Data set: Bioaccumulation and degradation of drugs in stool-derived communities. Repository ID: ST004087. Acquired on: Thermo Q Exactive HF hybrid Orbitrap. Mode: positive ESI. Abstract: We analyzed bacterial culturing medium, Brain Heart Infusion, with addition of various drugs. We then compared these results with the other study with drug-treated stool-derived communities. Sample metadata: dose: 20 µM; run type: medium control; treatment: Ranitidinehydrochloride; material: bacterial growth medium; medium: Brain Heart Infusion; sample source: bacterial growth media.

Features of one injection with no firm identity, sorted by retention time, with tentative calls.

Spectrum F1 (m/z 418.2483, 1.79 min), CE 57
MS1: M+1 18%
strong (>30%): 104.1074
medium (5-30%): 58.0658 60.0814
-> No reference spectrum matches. Candidate ion formulas, none certain: C17H42NO6P2+ 0.10. By mass alone: 104.1074 C5H14NO+, 60.0814 C3H10N+, 58.0658 C3H8N+. Possible markers: 104.1074 (choline).

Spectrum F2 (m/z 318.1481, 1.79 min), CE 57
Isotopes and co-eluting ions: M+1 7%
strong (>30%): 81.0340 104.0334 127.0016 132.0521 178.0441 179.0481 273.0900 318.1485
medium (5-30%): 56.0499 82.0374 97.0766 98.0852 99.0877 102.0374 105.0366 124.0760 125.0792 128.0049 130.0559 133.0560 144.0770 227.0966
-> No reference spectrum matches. No confident formula. Losses from the precursor: C2H7N to 273.0900. By mass alone: 124.0760 C7H10NO+, 97.0766 C5H9N2+, 81.0340 C5H5O+.

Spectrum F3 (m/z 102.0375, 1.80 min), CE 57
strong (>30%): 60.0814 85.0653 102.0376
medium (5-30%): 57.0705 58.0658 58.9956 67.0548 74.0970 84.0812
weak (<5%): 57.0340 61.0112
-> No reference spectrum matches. No confident formula. The spectrum may be mixed.

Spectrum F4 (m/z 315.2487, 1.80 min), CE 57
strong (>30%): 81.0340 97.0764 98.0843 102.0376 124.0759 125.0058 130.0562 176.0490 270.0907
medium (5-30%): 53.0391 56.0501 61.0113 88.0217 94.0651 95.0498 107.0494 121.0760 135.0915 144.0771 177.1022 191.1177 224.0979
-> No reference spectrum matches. No confident formula. By mass alone: 144.0771 C5H10N3O2+, 97.0764 C5H9N2+, 81.0340 C5H5O+.

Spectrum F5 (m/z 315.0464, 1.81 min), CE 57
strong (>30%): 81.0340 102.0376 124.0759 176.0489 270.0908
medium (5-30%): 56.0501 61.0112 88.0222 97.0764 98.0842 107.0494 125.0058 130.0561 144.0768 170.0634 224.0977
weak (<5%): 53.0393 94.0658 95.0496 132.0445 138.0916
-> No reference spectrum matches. No confident formula. By mass alone: 107.0494 C7H7O+, 97.0764 C5H9N2+, 81.0340 C5H5O+. The spectrum may be mixed.

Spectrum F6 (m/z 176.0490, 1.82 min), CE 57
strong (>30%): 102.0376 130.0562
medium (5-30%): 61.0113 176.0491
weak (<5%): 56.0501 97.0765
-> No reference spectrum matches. Candidate ion formulas, none certain: C5H10N3O2S+ 0.77. If right, neutral C5H9N3O2S, [M+H]+.

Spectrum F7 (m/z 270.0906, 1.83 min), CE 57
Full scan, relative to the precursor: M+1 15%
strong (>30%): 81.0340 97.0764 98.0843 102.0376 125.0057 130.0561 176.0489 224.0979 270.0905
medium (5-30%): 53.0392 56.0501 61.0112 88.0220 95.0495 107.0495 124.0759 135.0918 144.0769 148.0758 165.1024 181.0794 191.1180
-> Ion C11H16N3O3S+, likely [M+H]+ of C11H15N3O3S; structure open.

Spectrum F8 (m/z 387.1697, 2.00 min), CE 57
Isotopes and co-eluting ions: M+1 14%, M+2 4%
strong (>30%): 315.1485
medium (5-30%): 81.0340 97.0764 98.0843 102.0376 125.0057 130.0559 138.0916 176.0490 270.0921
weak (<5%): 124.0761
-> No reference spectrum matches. No confident formula. By mass alone: 138.0916 C8H12NO+, 97.0764 C5H9N2+, 81.0340 C5H5O+.

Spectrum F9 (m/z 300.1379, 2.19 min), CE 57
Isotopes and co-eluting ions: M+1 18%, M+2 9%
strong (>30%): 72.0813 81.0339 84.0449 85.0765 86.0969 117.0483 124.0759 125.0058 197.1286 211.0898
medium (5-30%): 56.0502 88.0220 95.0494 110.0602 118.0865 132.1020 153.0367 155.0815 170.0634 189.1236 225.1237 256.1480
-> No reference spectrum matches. Candidate ion formulas, none certain: C13H22N3O3S+ 0.84. If right, neutral C13H21N3O3S, [M+H]+. Losses from the precursor: CO2 to 256.1480. By mass alone: 86.0969 C5H12N+, 84.0449 C4H6NO+, 81.0339 C5H5O+. Possible markers: 86.0969 (leucine or isoleucine immonium), 84.0449 (glutamate or glutamine fragment).

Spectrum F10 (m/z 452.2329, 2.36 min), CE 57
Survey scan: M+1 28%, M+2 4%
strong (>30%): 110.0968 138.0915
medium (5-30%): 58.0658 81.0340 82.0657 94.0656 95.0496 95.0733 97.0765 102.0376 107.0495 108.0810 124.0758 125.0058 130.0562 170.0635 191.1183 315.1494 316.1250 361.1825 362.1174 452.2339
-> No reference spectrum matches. Candidate ion formulas, none certain: C21H34N5O4S+ 0.27; C29H30N3O2+ 0.10. By mass alone: 138.0915 C8H12NO+, 110.0968 C7H12N+, 58.0658 C3H8N+.

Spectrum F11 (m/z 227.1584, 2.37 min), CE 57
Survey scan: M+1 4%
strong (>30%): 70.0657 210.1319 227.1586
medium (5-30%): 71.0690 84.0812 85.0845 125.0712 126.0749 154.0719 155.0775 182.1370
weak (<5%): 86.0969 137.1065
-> Composition C11H20N3O2+; not identified further. The selected precursor is its M+1 isotope peak.

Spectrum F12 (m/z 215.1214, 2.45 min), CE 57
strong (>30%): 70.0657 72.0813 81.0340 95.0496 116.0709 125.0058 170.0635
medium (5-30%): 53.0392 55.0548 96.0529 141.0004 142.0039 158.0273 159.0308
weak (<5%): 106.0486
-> Tentative composition C10H19N2OS+. The call may need more than this one scan. The spectrum may be mixed.
Structure candidates for C10H18N2OS [M+H]+, most likely first: CN(C)Cc1ccc(CSCCN)o1 0.51; CCNSCc1ccc(CN(C)C)o1 0.03; not listed 0.46

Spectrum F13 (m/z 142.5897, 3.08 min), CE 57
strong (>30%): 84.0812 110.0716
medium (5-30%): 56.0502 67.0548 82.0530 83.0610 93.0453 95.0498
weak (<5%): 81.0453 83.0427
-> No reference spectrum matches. No confident formula.
